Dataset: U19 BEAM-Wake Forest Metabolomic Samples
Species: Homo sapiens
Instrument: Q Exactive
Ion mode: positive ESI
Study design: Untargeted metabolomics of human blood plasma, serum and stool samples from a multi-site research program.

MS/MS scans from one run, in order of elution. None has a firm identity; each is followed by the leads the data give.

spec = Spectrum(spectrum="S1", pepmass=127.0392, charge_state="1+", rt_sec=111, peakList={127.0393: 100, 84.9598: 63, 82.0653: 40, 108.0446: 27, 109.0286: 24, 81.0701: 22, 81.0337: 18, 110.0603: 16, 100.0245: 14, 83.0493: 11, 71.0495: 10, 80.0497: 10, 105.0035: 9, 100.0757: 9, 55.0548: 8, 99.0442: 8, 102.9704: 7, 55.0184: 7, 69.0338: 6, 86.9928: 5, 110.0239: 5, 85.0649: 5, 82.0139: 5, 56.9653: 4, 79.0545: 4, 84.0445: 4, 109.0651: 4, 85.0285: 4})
Tentative composition C6H7O3+. A better scan would help confirm this.

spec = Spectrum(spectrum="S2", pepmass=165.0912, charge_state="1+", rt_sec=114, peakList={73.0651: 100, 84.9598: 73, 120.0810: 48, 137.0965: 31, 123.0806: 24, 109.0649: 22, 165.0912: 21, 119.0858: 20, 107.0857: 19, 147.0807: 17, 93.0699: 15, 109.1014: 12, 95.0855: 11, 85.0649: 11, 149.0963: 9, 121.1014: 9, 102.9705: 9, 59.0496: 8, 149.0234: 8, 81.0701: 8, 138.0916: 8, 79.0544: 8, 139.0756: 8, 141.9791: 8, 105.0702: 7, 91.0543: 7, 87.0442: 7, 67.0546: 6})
Mass differences fit H2O to 147.0807, CO to 137.0965, C2H2O to 123.0806, CH2O2 to 119.0858. By mass alone: 149.0963 C10H13O+, 139.0756 C8H11O2+, 137.0965 C9H13O+, 123.0806 C8H11O+, 121.1014 C9H13+, 120.0810 C8H10N+, 119.0858 C9H11+, 109.1014 C8H13+, 109.0649 C7H9O+, 107.0857 C8H11+, 105.0702 C8H9+, 95.0855 C7H11+, 93.0699 C7H9+, 91.0543 C7H7+, 87.0442 C4H7O2+, 85.0649 C5H9O+, 81.0701 C6H9+, 79.0544 C6H7+, 73.0651 C4H9O+, 67.0546 C5H7+, 59.0496 C3H7O+. Often a marker: 120.0810 (phenylalanine immonium); isomers are possible.

spec = Spectrum(spectrum="S3", pepmass=288.1930, charge_state="1+", rt_sec=115, peakList={143.1182: (100, "C7H15N2O+"), 271.1653: (89, "C13H23N2O4+ loss of NH3"), 225.1599: (75, "C12H21N2O2+ loss of CH5NO2"), 70.0654: (58, "C4H8N+"), 113.0711: (35, "C5H9N2O+"), 86.0965: (24, "C5H12N+"), 140.1073: (23, "C8H14NO+"), 253.1546: (18, "C13H21N2O3+ loss of H2O + NH3"), 171.1127: (17, "C8H15N2O2+"), 272.1688: 16, 75.0555: (15, "C2H7N2O+"), 72.0810: (14, "C4H10N+"), 182.1544: (12, "C11H20NO+"), 118.0865: (10, "C5H12NO2+"), 88.0758: (10, "C4H10NO+"), 226.1639: 10, 254.1388: 9, 208.8833: 9, 264.8727: 9, 130.0502: (8, "C5H8NO3+"), 255.1231: 8, 101.0598: (8, "C5H9O2+"), 227.1755: (7, "C12H23N2O2+ loss of CH3NO2"), 237.1124: 7, 99.0442: (7, "C5H7O2+"), 116.0709: (6, "C5H10NO2+"), 84.0809: (6, "C5H10N+"), 86.0601: (6, "C4H8NO+")})
C13H26N3O4+; most likely C13H25N3O4 as [M+H]+. No structure assigned.

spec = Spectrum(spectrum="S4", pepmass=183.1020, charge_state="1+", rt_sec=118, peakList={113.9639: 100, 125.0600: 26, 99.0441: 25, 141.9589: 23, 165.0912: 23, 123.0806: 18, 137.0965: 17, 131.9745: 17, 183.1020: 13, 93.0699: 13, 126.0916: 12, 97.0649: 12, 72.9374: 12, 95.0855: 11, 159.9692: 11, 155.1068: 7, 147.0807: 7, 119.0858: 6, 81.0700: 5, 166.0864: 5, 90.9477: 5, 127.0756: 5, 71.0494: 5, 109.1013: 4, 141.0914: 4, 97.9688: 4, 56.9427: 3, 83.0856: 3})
C10H15O3+; most likely C10H14O3 as [M+H]+. No structure assigned. Some main peaks are unassigned, so the spectrum may be mixed.

spec = Spectrum(spectrum="S5", pepmass=325.1759, charge_state="1+", rt_sec=119, peakList={325.1760: (100, "precursor"), 207.1132: (51, "C11H15N2O2+"), 220.1194: 28, 280.1657: 24, 101.0598: (9, "C5H9O2+"), 225.1234: (8, "C11H17N2O3+"), 55.0547: (8, "C4H7+"), 208.1168: 6, 107.0493: (5, "C7H7O+"), 189.1026: (4, "C11H13N2O+"), 107.0605: (3, "C6H7N2+"), 148.0620: 3, 83.0493: (2, "C5H7O+"), 261.0079: 2, 281.1690: 2, 110.0714: 2, 233.0130: 2, 309.0107: 2, 221.1236: 1, 265.1547: 1, 82.0653: 1, 262.1555: 1, 59.0496: 1, 127.0392: 1})
Tentative composition C16H25N2O5+. Another ion of the same compound would help confirm this.

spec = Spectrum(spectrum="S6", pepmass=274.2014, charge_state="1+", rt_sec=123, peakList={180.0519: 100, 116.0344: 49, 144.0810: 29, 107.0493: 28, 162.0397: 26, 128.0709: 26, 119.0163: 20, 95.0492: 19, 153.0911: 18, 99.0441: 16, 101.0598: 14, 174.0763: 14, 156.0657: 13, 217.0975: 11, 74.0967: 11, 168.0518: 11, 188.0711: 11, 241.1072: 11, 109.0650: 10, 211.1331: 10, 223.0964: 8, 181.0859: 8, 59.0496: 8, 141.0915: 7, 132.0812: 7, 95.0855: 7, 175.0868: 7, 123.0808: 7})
Tentative composition C14H28NO4+. A better scan would help confirm this. Some main peaks are unassigned, so the spectrum may be mixed.

spec = Spectrum(spectrum="S7", pepmass=392.1917, charge_state="1+", rt_sec=123, peakList={185.0813: (100, "C9H13O4+"), 149.0235: (32, "C8H5O3+"), 153.0548: (17, "C8H9O3+"), 186.0846: 10, 150.0270: 5, 84.0809: 5, 71.0858: 4, 70.0654: 4, 167.0706: 3, 116.0708: 3, 156.1384: 3, 125.0601: 3, 86.0965: 3, 57.0704: 2, 129.1025: 2, 167.0340: 2, 154.0627: 2, 213.0759: 2})
C17H30NO9+; most likely C17H26O9 as [M+NH4]+. No structure assigned.

spec = Spectrum(spectrum="S8", pepmass=211.1334, charge_state="1+", rt_sec=123, peakList={99.0441: (100, "C5H7O2+"), 95.0492: (51, "C6H7O+"), 193.1341: 49, 169.1224: (24, "C10H17O2+ loss of C2H2O"), 109.0650: (23, "C7H9O+"), 135.0807: (15, "C9H11O+ loss of C3H8O2"), 153.0912: (13, "C9H13O2+ loss of C3H6O"), 71.0494: (13, "C4H7O+"), 149.0599: (11, "C9H9O2+ loss of C3H10O"), 151.1119: (10, "C10H15O+ loss of C2H4O2"), 93.0699: (8, "C7H9+"), 155.0704: (7, "C8H11O3+ loss of C4H8"), 133.1015: (6, "C10H13+ loss of C2H6O3"), 195.1496: 6, 105.0336: (6, "C7H5O+"), 194.1375: 6, 165.1388: 5, 100.0475: 5, 95.0856: (5, "C7H11+"), 150.0916: 5, 107.0856: (5, "C8H11+"), 111.0806: (5, "C7H11O+"), 163.0390: 4, 123.0807: (4, "C8H11O+ loss of C4H8O2"), 140.0471: 4, 175.1120: 3, 107.0493: 3, 96.0525: 3})
C12H19O3+; most likely C12H18O3 as [M+H]+. No structure assigned.

spec = Spectrum(spectrum="S9", pepmass=188.1286, charge_state="1+", rt_sec=125, peakList={74.0239: (100, "C2H4NO2+"), 100.0758: (49, "C5H10NO+ loss of C4H8O2"), 115.1120: (43, "C7H15O+ loss of C2H3NO2"), 142.1230: (35, "C8H16NO+ loss of CH2O2"), 99.0805: (31, "C6H11O+ loss of C3H7NO2"), 97.1013: (21, "C7H13+ loss of C2H5NO3"), 71.0858: (20, "C5H11+"), 170.0602: 20, 162.0550: 17, 81.0701: (14, "C6H9+"), 153.0911: (11, "C9H13O2+ loss of H2O + NH3"), 125.0965: (10, "C8H13O+ loss of CH5NO2"), 111.0807: (10, "C7H11O+ loss of C2H7NO2"), 55.0547: (9, "C4H7+"), 107.0857: (8, "C8H11+ loss of CH7NO3"), 93.0700: (8, "C7H9+ loss of C2H9NO3"), 147.1169: 8, 69.0702: (6, "C5H9+"), 188.1285: (5, "precursor"), 95.0857: (5, "C7H11+ loss of C2H7NO3"), 171.1015: (5, "C9H15O3+ loss of NH3"), 109.1014: (5, "C8H13+ loss of CH5NO3"), 135.0808: (5, "C9H11O+ loss of 2 H2O + NH3"), 127.0757: (5, "C7H11O2+ loss of C2H7NO"), 123.0807: (5, "C8H11O+ loss of CH7NO2"), 143.1264: 4, 71.0495: (4, "C4H7O+"), 79.0544: 4})
Tentatively 2-amino-4-oxononanoic acid, CCCCCC(=O)CC(N)C(=O)O or a related isomer (C9H17NO3, [M+H]+). Class: Carboxylic acids and derivatives.
Candidates for C9H17NO3 [M+H]+, with the chance of each: 2-amino-4-oxononanoic acid, CCCCCC(=O)CC(N)C(=O)O 0.41; none of these 0.59

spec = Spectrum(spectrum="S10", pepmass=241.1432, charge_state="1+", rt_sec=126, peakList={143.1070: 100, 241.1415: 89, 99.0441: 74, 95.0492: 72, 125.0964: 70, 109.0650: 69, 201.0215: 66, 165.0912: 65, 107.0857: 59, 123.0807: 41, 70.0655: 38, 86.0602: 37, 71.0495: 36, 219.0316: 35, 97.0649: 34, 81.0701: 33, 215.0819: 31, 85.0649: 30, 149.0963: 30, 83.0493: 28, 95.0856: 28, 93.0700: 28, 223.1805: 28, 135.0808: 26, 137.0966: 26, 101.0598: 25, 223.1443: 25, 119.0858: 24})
Mass differences fit C6H10O4 to 95.0856. By mass alone: 165.0912 C10H13O2+, 149.0963 C10H13O+, 143.1070 C8H15O2+, 137.0966 C9H13O+, 135.0808 C9H11O+, 125.0964 C8H13O+, 123.0807 C8H11O+, 119.0858 C9H11+, 109.0650 C7H9O+, 107.0857 C8H11+, 101.0598 C5H9O2+, 99.0441 C5H7O2+, 97.0649 C6H9O+, 95.0856 C7H11+, 95.0492 C6H7O+, 93.0700 C7H9+, 85.0649 C5H9O+, 83.0493 C5H7O+, 81.0701 C6H9+, 71.0495 C4H7O+, 70.0655 C4H8N+. Often a marker: 70.0655 (proline immonium); isomers are possible.

spec = Spectrum(spectrum="S11", pepmass=216.1597, charge_state="1+", rt_sec=128, peakList={216.1595: (100, "precursor"), 198.1494: (98, "C11H20NO2+ loss of H2O"), 183.1020: 73, 181.0862: 50, 180.1385: (49, "C11H18NO+ loss of 2 H2O"), 144.0811: 44, 99.0441: (30, "C5H7O2+"), 199.0970: 27, 125.0599: 26, 72.0810: (24, "C4H10N+"), 153.0912: (24, "C9H13O2+ loss of C2H9NO"), 81.0700: (22, "C6H9+"), 155.1068: (22, "C9H15O2+ loss of C2H7NO"), 165.0912: 19, 97.0648: (19, "C6H9O+"), 143.0705: (19, "C7H11O3+ loss of C4H11N"), 135.0807: (18, "C9H11O+ loss of C2H11NO2"), 93.0700: (18, "C7H9+"), 135.1172: (17, "C10H15+ loss of CH7NO3"), 139.0757: (17, "C8H11O2+ loss of C3H11NO"), 111.0805: (16, "C7H11O+"), 181.1226: (16, "C11H17O2+ loss of H2O + NH3"), 107.0857: (16, "C8H11+"), 109.1013: (15, "C8H13+"), 95.0491: (15, "C6H7O+"), 125.0963: (14, "C8H13O+ loss of C3H9NO2"), 95.0856: (13, "C7H11+"), 163.1118: (13, "C11H15O+ loss of 2 H2O + NH3")})
C11H22NO3+; most likely C11H21NO3 as [M+H]+. No structure assigned.

spec = Spectrum(spectrum="S12", pepmass=290.1966, charge_state="1+", rt_sec=129, peakList={139.0393: (100, "C7H7O3+"), 101.0598: (81, "C5H9O2+"), 174.0549: 69, 192.0659: 55, 123.0442: (52, "C7H7O2+"), 129.1025: 46, 55.0547: (41, "C4H7+"), 274.1074: 37, 130.1058: 35, 209.1175: (32, "C12H17O3+ loss of C2H11NO2"), 72.0810: (30, "C4H10N+"), 239.1279: 26, 83.0492: (25, "C5H7O+"), 237.1123: 24, 86.0965: (23, "C5H12N+"), 70.0655: (22, "C4H8N+"), 84.0809: (21, "C5H10N+"), 109.0650: (20, "C7H9O+"), 167.1068: 20, 257.1386: 19, 255.1234: 18, 147.0443: (18, "C9H7O2+"), 195.1022: (18, "C11H15O3+ loss of C3H13NO2"), 99.0442: (16, "C5H7O2+"), 221.1173: 15, 151.0755: (15, "C9H11O2+"), 95.0491: (15, "C6H7O+"), 165.0548: 15})
Tentative composition C14H28NO5+. A better scan would help confirm this.

spec = Spectrum(spectrum="S13", pepmass=274.2013, charge_state="1+", rt_sec=134, peakList={153.0911: 100, 160.0604: (98, "C6H10NO4+"), 114.0551: (69, "C5H8NO2+"), 211.1331: (66, "C12H19O3+ loss of C2H9NO"), 95.0492: (55, "C6H7O+"), 99.0441: (36, "C5H7O2+"), 241.1435: 29, 155.0704: 29, 216.1596: (28, "C11H22NO3+ loss of C3H6O"), 88.0757: (26, "C4H10NO+"), 109.0649: (25, "C7H9O+"), 241.1069: 22, 228.1594: (21, "C12H22NO3+ loss of C2H6O"), 84.0809: (21, "C5H10N+"), 274.2017: (21, "precursor"), 223.1330: 20, 132.0658: (20, "C5H10NO3+"), 101.0598: (19, "C5H9O2+"), 221.1173: 17, 179.0706: 16, 95.0856: (16, "C7H11+"), 123.0805: (15, "C8H11O+"), 165.0911: 15, 111.0806: (15, "C7H11O+"), 193.1229: (15, "C12H17O2+ loss of C2H11NO2"), 239.1278: 14, 70.0654: (13, "C4H8N+"), 221.0812: 13})
Tentative composition C14H28NO4+. A better scan would help confirm this.

spec = Spectrum(spectrum="S14", pepmass=264.2171, charge_state="1+", rt_sec=135, peakList={183.1384: (100, "C11H19O2+ loss of C2H11NO2"), 201.1490: (76, "C11H21O3+ loss of C2H9NO"), 116.0708: 30, 73.0651: (26, "C4H9O+"), 137.1077: 24, 120.0810: 23, 93.0700: (22, "C7H9+"), 71.0494: (20, "C4H7O+"), 70.0654: 15, 97.0649: (15, "C6H9O+"), 99.0805: (14, "C6H11O+"), 95.0856: (13, "C7H11+"), 184.1417: 13, 165.1274: (13, "C11H17O+ loss of C2H13NO3"), 219.1593: (12, "C11H23O4+ loss of C2H7N"), 137.1328: (11, "C10H17+"), 85.0649: (11, "C5H9O+"), 99.0442: (11, "C5H7O2+"), 81.0700: (9, "C6H9+"), 147.1171: (9, "C11H15+"), 202.1523: 9, 123.0805: (9, "C8H11O+"), 101.0598: (8, "C5H9O2+"), 121.0843: 7, 117.0740: 7, 55.0547: (7, "C4H7+"), 107.0857: (7, "C8H11+"), 153.1273: (6, "C10H17O+")})
Tentative composition C13H30NO4+.

spec = Spectrum(spectrum="S15", pepmass=304.2119, charge_state="1+", rt_sec=138, peakList={118.0501: (100, "C4H8NO3+"), 207.1383: (73, "C13H19O2+ loss of C2H11NO3"), 101.0598: (32, "C5H9O2+"), 149.0963: (29, "C10H13O+"), 99.0441: (29, "C5H7O2+"), 225.1487: (26, "C13H21O3+ loss of C2H9NO2"), 251.1277: 24, 72.0447: (22, "C3H6NO+"), 243.1594: (22, "C13H23O4+ loss of C2H7NO"), 143.1071: (17, "C8H15O2+"), 125.0599: (17, "C7H9O2+"), 159.0917: 16, 125.0965: (15, "C8H13O+"), 95.0492: (14, "C6H7O+"), 123.0807: (14, "C8H11O+"), 84.0810: (14, "C5H10N+"), 209.1175: (13, "C12H17O3+ loss of C3H13NO2"), 165.0910: (13, "C10H13O2+"), 287.1382: 13, 153.0912: (12, "C9H13O2+"), 146.0926: 12, 127.0756: (11, "C7H11O2+"), 183.1020: 11, 269.1390: 11, 107.0856: (11, "C8H11+"), 109.0650: (11, "C7H9O+"), 70.0655: (11, "C4H8N+"), 95.0856: (10, "C7H11+")})
Probably CAR 8:0;O, C15H29NO5, as [M+H]+. A better scan would help confirm this.

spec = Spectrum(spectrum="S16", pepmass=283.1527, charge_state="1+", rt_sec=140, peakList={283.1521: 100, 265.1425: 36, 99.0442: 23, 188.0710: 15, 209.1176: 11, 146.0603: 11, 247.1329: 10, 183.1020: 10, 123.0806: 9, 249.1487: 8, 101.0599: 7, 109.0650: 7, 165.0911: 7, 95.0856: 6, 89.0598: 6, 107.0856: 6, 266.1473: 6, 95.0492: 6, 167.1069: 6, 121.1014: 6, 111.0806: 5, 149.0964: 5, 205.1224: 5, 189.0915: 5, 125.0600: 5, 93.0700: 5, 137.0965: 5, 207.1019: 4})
Mass differences fit H2O to 265.1425, 2 H2O to 247.1329. By mass alone: 167.1069 C10H15O2+, 149.0964 C10H13O+, 137.0965 C9H13O+, 125.0600 C7H9O2+, 123.0806 C8H11O+, 121.1014 C9H13+, 111.0806 C7H11O+, 109.0650 C7H9O+, 107.0856 C8H11+, 101.0599 C5H9O2+, 99.0442 C5H7O2+, 95.0856 C7H11+, 95.0492 C6H7O+, 93.0700 C7H9+, 89.0598 C4H9O2+. Often a marker: 89.0598 (polyethylene glycol unit); isomers are possible.

spec = Spectrum(spectrum="S17", pepmass=325.1765, charge_state="1+", rt_sec=142, peakList={325.1761: (100, "precursor"), 225.1234: (13, "C11H17N2O3+"), 130.0866: (12, "C6H12NO2+"), 112.0758: (10, "C6H10NO+"), 207.1131: (8, "C11H15N2O2+"), 101.0598: (7, "C5H9O2+"), 84.0809: (7, "C5H10N+"), 140.0710: (7, "C7H10NO2+"), 307.1657: (6, "C16H23N2O4+ loss of H2O"), 55.0547: (4, "C4H7+"), 226.1269: 2, 125.0712: (2, "C6H9N2O+"), 83.0493: (2, "C5H7O+"), 191.0819: (2, "C10H11N2O2+"), 126.0552: (1, "C6H8NO2+"), 308.1697: 1, 181.0974: (1, "C9H13N2O2+"), 70.0655: (1, "C4H8N+"), 208.1167: 1, 196.0970: (1, "C10H14NO3+"), 198.1128: (1, "C10H16NO3+"), 116.0707: (1, "C5H10NO2+"), 99.0441: (1, "C5H7O2+"), 113.0792: 1, 109.0649: (1, "C7H9O+"), 59.0496: (1, "C3H7O+"), 95.0491: (1, "C6H7O+"), 131.0900: 1})
Tentative composition C16H25N2O5+.

spec = Spectrum(spectrum="S18", pepmass=211.1333, charge_state="1+", rt_sec=147, peakList={99.0441: (100, "C5H7O2+"), 153.0911: (81, "C9H13O2+ loss of C3H6O"), 194.1181: 57, 109.0649: (50, "C7H9O+"), 149.0599: (45, "C9H9O2+ loss of C3H10O"), 135.0807: (40, "C9H11O+ loss of C3H8O2"), 133.1014: (40, "C10H13+ loss of C2H6O3"), 107.0856: (38, "C8H11+"), 95.0491: (35, "C6H7O+"), 93.0699: (32, "C7H9+"), 71.0494: (28, "C4H7O+"), 95.0855: (26, "C7H11+"), 125.0964: (24, "C8H13O+ loss of C4H6O2"), 105.0336: (24, "C7H5O+"), 151.1119: (23, "C10H15O+ loss of C2H4O2"), 83.0856: (22, "C6H11+"), 119.0858: (21, "C9H11+ loss of C3H8O3"), 123.0807: (21, "C8H11O+ loss of C4H8O2"), 193.0842: 20, 193.1229: (20, "C12H17O2+ loss of H2O"), 149.0963: (18, "C10H13O+ loss of C2H6O2"), 177.0912: (18, "C11H13O2+ loss of CH6O"), 81.0700: (17, "C6H9+"), 105.0700: (17, "C8H9+"), 169.1225: (17, "C10H17O2+ loss of C2H2O"), 137.0965: (16, "C9H13O+ loss of C3H6O2"), 167.1068: (15, "C10H15O2+ loss of C2H4O"), 155.0704: (15, "C8H11O3+ loss of C4H8")})
C12H19O3+; most likely C12H18O3 as [M+H]+. No structure assigned.

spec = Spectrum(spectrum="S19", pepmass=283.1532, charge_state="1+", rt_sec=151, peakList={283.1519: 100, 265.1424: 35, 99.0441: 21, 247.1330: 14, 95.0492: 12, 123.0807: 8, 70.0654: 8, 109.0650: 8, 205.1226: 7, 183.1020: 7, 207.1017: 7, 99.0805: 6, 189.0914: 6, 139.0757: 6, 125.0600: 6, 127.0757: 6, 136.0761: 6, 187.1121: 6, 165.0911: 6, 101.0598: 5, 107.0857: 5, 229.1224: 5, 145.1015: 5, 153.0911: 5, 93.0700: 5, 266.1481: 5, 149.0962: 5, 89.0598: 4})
Mass differences fit H2O to 265.1424, 2 H2O to 247.1330, 3 H2O to 229.1224. By mass alone: 153.0911 C9H13O2+, 149.0962 C10H13O+, 145.1015 C11H13+, 139.0757 C8H11O2+, 136.0761 C8H10NO+, 127.0757 C7H11O2+, 125.0600 C7H9O2+, 123.0807 C8H11O+, 109.0650 C7H9O+, 107.0857 C8H11+, 101.0598 C5H9O2+, 99.0805 C6H11O+, 99.0441 C5H7O2+, 95.0492 C6H7O+, 93.0700 C7H9+, 89.0598 C4H9O2+, 70.0654 C4H8N+. Often a marker: 136.0761 (tyrosine immonium), 70.0654 (proline immonium); isomers are possible.
